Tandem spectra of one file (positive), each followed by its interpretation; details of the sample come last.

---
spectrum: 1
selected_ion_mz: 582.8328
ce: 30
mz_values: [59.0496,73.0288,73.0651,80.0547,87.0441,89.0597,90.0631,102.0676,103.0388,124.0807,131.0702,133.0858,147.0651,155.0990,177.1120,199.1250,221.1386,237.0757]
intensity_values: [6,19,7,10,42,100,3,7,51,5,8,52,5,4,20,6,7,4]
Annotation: Small ions: 131.0702 C6H11O3+, 103.0388 C4H7O3+, 89.0597 C4H9O2+, 87.0441 C4H7O2+, 73.0651 C4H9O+, 73.0288 C3H5O2+, 59.0496 C3H7O+. The spectrum may be mixed. Elutes at 549 s.

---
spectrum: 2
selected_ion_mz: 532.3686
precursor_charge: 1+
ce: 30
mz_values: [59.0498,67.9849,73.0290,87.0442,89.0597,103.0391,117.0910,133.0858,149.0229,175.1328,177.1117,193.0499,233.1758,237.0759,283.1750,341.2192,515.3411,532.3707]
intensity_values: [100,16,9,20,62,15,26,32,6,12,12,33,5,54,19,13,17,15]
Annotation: Mass differences fit NH3 to 515.3411. Small ions: 117.0910 C6H13O2+, 103.0391 C4H7O3+, 89.0597 C4H9O2+, 87.0442 C4H7O2+, 73.0290 C3H5O2+, 59.0498 C3H7O+. Elutes at 551 s.

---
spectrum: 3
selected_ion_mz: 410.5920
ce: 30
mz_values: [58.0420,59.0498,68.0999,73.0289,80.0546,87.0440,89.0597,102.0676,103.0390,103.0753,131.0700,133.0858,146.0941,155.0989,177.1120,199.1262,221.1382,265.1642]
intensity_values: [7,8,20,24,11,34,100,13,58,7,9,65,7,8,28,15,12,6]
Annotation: Small ions: 131.0700 C6H11O3+, 103.0753 C5H11O2+, 103.0390 C4H7O3+, 89.0597 C4H9O2+, 87.0440 C4H7O2+, 73.0289 C3H5O2+, 59.0498 C3H7O+. The spectrum may be mixed. Elutes at 553 s.

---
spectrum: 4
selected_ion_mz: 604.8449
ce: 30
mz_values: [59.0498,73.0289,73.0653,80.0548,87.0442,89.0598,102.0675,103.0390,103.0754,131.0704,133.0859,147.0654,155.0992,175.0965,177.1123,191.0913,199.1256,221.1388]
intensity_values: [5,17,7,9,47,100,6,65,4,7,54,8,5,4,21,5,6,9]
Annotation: Small ions: 147.0654 C6H11O4+, 131.0704 C6H11O3+, 103.0390 C4H7O3+, 89.0598 C4H9O2+, 87.0442 C4H7O2+, 73.0653 C4H9O+, 73.0289 C3H5O2+, 59.0498 C3H7O+. The spectrum may be mixed. Elutes at 555 s.

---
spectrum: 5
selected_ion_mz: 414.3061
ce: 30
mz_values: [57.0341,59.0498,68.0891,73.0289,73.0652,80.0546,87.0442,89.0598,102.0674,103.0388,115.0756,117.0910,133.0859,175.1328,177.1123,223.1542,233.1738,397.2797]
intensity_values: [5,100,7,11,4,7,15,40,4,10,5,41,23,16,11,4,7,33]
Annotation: Mass differences fit NH3 to 397.2797. Small ions: 117.0910 C6H13O2+, 103.0388 C4H7O3+, 89.0598 C4H9O2+, 87.0442 C4H7O2+, 73.0289 C3H5O2+, 59.0498 C3H7O+, 57.0341 C3H5O+. Elutes at 560 s.

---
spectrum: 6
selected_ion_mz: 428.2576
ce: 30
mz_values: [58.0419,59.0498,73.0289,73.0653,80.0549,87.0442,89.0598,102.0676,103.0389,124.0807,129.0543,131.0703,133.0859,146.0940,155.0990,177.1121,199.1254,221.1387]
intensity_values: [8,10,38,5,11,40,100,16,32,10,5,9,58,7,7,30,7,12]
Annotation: Formula candidates: C22H39NO5P+ (89% of fragment height). Small ions: 131.0703 C6H11O3+, 103.0389 C4H7O3+, 89.0598 C4H9O2+, 87.0442 C4H7O2+, 73.0653 C4H9O+, 73.0289 C3H5O2+, 59.0498 C3H7O+. The spectrum may be mixed. Elutes at 560 s.

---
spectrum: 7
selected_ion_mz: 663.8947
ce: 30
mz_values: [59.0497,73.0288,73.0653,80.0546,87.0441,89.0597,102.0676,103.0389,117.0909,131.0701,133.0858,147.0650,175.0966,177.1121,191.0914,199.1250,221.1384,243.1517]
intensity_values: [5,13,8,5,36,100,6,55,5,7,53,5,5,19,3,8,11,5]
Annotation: Small ions: 131.0701 C6H11O3+, 103.0389 C4H7O3+, 89.0597 C4H9O2+, 87.0441 C4H7O2+, 73.0653 C4H9O+, 73.0288 C3H5O2+, 59.0497 C3H7O+. Elutes at 566 s.

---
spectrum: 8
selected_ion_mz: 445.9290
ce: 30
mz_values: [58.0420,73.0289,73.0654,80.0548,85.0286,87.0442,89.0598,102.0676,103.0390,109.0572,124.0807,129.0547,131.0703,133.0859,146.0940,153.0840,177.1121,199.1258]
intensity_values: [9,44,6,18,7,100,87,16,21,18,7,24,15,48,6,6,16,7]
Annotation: Small ions: 131.0703 C6H11O3+, 129.0547 C6H9O3+, 103.0390 C4H7O3+, 89.0598 C4H9O2+, 87.0442 C4H7O2+, 85.0286 C4H5O2+, 73.0654 C4H9O+, 73.0289 C3H5O2+. Elutes at 570 s.

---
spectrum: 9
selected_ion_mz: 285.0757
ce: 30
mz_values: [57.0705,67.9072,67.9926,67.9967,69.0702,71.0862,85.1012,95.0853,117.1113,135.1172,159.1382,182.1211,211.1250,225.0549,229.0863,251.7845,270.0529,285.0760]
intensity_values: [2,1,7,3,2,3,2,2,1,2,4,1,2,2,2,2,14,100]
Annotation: Composition C16H13O5+; not identified further. Elutes at 570 s.

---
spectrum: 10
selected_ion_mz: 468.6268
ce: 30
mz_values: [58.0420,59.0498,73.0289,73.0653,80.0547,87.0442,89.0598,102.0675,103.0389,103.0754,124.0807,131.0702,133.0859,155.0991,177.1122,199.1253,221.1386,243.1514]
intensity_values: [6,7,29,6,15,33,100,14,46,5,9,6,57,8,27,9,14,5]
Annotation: Small ions: 131.0702 C6H11O3+, 103.0389 C4H7O3+, 89.0598 C4H9O2+, 87.0442 C4H7O2+, 73.0653 C4H9O+, 73.0289 C3H5O2+, 59.0498 C3H7O+. The spectrum may be mixed. Elutes at 573 s.

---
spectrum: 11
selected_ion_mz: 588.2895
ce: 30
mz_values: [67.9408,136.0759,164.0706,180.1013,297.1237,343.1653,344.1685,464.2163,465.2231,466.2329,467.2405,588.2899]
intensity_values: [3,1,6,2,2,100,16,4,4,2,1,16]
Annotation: C33H39N4O6+; most likely C33H38N4O6 as [M+H]+. No structure assigned. Class: Tetrapyrroles and derivatives. The selected precursor is its M+1 isotope peak. Elutes at 576 s.

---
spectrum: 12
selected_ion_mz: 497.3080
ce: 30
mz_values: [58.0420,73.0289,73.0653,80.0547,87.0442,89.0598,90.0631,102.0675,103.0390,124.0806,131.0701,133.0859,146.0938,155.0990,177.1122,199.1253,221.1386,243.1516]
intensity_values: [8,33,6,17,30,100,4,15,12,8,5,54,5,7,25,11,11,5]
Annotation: Small ions: 131.0701 C6H11O3+, 103.0390 C4H7O3+, 89.0598 C4H9O2+, 87.0442 C4H7O2+, 73.0653 C4H9O+, 73.0289 C3H5O2+. The spectrum may be mixed. Elutes at 578 s.

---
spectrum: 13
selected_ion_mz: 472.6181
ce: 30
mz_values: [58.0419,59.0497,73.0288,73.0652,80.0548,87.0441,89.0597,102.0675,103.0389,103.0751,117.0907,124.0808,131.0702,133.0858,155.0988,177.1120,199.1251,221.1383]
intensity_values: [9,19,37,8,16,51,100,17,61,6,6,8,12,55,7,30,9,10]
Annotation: Small ions: 131.0702 C6H11O3+, 103.0389 C4H7O3+, 89.0597 C4H9O2+, 87.0441 C4H7O2+, 73.0652 C4H9O+, 73.0288 C3H5O2+, 59.0497 C3H7O+. The spectrum may be mixed. Elutes at 580 s.

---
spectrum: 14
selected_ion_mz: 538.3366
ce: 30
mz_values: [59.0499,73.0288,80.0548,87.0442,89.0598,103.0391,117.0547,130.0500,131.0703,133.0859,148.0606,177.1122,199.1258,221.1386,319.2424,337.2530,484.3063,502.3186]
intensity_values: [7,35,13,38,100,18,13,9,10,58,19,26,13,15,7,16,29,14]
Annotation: Tentative composition C29H48NO8+. The spectrum may be mixed. Elutes at 583 s.
Assigned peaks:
- 59.0499 = C3H7O+
- 73.0288 = C3H5O2+
- 87.0442 = C4H7O2+
- 103.0391 = C4H7O3+
- 117.0547 = C5H9O3+
- 130.0500 = C5H8NO3+
- 131.0703 = C6H11O3+
- 148.0606 = C5H10NO4+
- 484.3063 = C29H42NO5+ loss of 3 H2O
- 502.3186 = C29H44NO6+ loss of 2 H2O

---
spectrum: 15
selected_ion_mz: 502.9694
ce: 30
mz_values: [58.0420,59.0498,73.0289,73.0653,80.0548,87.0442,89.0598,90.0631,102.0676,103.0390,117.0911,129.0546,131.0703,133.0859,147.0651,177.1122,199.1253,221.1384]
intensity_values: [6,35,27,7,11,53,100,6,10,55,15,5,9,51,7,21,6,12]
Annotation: Small ions: 131.0703 C6H11O3+, 129.0546 C6H9O3+, 117.0911 C6H13O2+, 103.0390 C4H7O3+, 89.0598 C4H9O2+, 87.0442 C4H7O2+, 73.0653 C4H9O+, 73.0289 C3H5O2+, 59.0498 C3H7O+. The spectrum may be mixed. Elutes at 585 s.

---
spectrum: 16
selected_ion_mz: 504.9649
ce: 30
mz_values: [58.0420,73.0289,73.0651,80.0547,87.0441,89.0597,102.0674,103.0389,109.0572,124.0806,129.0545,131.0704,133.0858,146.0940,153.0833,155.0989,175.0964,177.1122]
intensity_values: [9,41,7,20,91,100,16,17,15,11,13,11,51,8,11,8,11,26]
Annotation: Small ions: 131.0704 C6H11O3+, 129.0545 C6H9O3+, 103.0389 C4H7O3+, 89.0597 C4H9O2+, 87.0441 C4H7O2+, 73.0651 C4H9O+, 73.0289 C3H5O2+. The spectrum may be mixed. Elutes at 588 s.

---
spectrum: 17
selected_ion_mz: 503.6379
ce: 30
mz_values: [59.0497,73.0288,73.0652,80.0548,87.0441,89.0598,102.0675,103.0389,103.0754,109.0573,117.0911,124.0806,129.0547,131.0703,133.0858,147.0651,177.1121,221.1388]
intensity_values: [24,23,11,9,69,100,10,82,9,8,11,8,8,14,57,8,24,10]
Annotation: Small ions: 131.0703 C6H11O3+, 129.0547 C6H9O3+, 117.0911 C6H13O2+, 103.0754 C5H11O2+, 103.0389 C4H7O3+, 89.0598 C4H9O2+, 87.0441 C4H7O2+, 73.0652 C4H9O+, 73.0288 C3H5O2+, 59.0497 C3H7O+. The spectrum may be mixed. Elutes at 588 s.

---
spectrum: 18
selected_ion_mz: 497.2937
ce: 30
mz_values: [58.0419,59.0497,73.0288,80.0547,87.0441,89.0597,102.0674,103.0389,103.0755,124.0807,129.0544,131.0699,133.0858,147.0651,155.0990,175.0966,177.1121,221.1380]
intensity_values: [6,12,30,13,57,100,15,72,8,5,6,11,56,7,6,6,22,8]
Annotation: Formula candidates: C27H45O6S+ (84% of fragment height); C23H45O11+ (84% of fragment height). Small ions: 129.0544 C6H9O3+, 103.0755 C5H11O2+, 103.0389 C4H7O3+, 89.0597 C4H9O2+, 87.0441 C4H7O2+, 73.0288 C3H5O2+, 59.0497 C3H7O+. The spectrum may be mixed. Elutes at 588 s.

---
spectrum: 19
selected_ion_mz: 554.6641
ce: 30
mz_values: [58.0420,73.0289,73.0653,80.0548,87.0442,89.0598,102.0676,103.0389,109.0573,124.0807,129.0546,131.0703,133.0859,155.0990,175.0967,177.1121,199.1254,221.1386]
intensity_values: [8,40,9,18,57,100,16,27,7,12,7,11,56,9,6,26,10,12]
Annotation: Small ions: 131.0703 C6H11O3+, 129.0546 C6H9O3+, 103.0389 C4H7O3+, 89.0598 C4H9O2+, 87.0442 C4H7O2+, 73.0653 C4H9O+, 73.0289 C3H5O2+. The spectrum may be mixed. Elutes at 600 s.

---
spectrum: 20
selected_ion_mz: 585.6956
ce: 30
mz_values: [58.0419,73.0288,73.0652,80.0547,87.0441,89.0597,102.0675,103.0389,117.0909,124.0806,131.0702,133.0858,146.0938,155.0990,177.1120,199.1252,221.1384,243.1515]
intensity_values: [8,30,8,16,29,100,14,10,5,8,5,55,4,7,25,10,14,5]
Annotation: Small ions: 131.0702 C6H11O3+, 103.0389 C4H7O3+, 89.0597 C4H9O2+, 87.0441 C4H7O2+, 73.0652 C4H9O+, 73.0288 C3H5O2+. The spectrum may be mixed. Elutes at 603 s.

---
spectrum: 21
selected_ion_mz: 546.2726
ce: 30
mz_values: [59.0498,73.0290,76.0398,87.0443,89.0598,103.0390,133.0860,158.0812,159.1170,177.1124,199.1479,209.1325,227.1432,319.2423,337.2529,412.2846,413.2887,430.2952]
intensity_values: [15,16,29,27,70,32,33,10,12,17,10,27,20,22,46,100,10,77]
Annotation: Tentative composition C26H44NO9S+. Class: Steroids and steroid derivatives. Elutes at 604 s.
Assigned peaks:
- 59.0498 = C3H7O+
- 73.0290 = C3H5O2+
- 76.0398 = C2H6NO2+
- 87.0443 = C4H7O2+
- 89.0598 = C4H9O2+
- 103.0390 = C4H7O3+
- 158.0812 = C7H12NO3+
- 159.1170 = C12H15+
- 177.1124 = C8H17O4+
- 199.1479 = C15H19+
- 209.1325 = C16H17+
- 227.1432 = C16H19O+
- 319.2423 = C24H31+
- 337.2529 = C24H33O+

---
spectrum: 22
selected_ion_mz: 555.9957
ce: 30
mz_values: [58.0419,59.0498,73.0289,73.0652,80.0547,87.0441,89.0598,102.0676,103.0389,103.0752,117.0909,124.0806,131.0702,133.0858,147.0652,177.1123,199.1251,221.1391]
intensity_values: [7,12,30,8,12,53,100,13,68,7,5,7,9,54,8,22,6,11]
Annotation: Small ions: 131.0702 C6H11O3+, 117.0909 C6H13O2+, 103.0752 C5H11O2+, 103.0389 C4H7O3+, 89.0598 C4H9O2+, 87.0441 C4H7O2+, 73.0652 C4H9O+, 73.0289 C3H5O2+, 59.0498 C3H7O+. The spectrum may be mixed. Elutes at 605 s.

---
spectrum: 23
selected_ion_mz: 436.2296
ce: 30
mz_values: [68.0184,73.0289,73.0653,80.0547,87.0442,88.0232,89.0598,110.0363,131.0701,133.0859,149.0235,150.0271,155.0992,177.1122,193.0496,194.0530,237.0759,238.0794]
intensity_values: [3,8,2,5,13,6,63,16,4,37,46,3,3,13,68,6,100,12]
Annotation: Small ions: 89.0598 C4H9O2+, 87.0442 C4H7O2+, 73.0289 C3H5O2+. Elutes at 607 s.

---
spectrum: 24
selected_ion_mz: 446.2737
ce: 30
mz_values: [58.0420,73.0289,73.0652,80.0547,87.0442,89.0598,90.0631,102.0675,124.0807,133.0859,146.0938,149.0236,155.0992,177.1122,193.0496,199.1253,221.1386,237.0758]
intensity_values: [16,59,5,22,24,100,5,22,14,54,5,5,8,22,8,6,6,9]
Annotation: Formula candidates: C22H40NO8+ (74% of fragment height). Small ions: 89.0598 C4H9O2+, 87.0442 C4H7O2+, 73.0289 C3H5O2+. The spectrum may be mixed. Elutes at 608 s.

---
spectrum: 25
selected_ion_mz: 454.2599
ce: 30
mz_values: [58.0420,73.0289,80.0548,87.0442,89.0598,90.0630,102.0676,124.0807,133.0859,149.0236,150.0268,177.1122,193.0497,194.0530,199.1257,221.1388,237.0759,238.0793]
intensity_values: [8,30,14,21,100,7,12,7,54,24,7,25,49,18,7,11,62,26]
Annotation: Small ions: 89.0598 C4H9O2+, 87.0442 C4H7O2+, 73.0289 C3H5O2+. The spectrum may be mixed. Elutes at 608 s.

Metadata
Mass spectrometer: Thermo Scientific Q Exactive Plus
